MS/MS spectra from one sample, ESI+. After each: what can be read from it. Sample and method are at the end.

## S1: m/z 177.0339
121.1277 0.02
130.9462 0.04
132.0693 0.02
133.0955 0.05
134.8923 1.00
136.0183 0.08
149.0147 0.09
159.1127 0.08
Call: Reads as inorganic or metal-containing ion. This scan alone may not settle the call. Retention time: 1.9 min. Collision energy 35.

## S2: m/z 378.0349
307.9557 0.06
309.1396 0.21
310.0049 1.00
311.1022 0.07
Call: Reads as inorganic or metal-containing ion. This scan alone may not settle the call. Retention time: 1.9 min. Collision energy 35.

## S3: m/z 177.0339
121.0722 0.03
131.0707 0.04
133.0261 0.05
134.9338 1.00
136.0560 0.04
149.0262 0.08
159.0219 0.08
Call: Reads as inorganic or metal-containing ion. This scan alone may not settle the call. Retention time: 1.9 min. Collision energy 35.

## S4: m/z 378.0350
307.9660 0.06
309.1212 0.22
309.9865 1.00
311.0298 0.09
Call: Reads as inorganic or metal-containing ion. This scan alone may not settle the call. Retention time: 1.9 min. Collision energy 35.

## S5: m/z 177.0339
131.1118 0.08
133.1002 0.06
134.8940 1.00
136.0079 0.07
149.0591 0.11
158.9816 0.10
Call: Reads as inorganic or metal-containing ion. This scan alone may not settle the call. Retention time: 1.8 min. Collision energy 35.

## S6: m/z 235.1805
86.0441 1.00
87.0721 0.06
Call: Best ion formula, uncertain: C14H23N2O+. Much of the strong signal is not assigned to this ion. Retention time: 1.9 min. Collision energy 35.

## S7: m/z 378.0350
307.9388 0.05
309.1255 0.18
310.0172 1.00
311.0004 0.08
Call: Reads as inorganic or metal-containing ion. This scan alone may not settle the call. Retention time: 1.9 min. Collision energy 35.

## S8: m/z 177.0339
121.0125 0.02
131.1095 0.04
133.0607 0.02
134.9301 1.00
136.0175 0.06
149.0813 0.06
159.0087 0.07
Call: Reads as inorganic or metal-containing ion. This scan alone may not settle the call. Retention time: 1.9 min. Collision energy 35.

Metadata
Listed for the study as a whole: Jatropha curcas, blank sample
Mass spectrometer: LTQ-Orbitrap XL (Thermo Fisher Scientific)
Sample metadata: isolate: KDRI2022_SE15_JC0004; dev stage: stage 4; tissue: fruit
Data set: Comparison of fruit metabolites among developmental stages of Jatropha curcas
